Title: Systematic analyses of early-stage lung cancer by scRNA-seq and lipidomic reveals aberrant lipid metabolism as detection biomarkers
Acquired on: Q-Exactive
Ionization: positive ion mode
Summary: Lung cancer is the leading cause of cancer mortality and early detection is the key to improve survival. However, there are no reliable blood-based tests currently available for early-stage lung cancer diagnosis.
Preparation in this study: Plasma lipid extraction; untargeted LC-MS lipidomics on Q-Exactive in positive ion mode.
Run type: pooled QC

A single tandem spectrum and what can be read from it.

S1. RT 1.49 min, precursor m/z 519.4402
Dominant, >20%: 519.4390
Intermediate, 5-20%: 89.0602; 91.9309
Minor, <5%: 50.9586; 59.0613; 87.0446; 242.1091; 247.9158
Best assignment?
Tentative composition C31H60NaO4+. This ion alone may not settle the call.
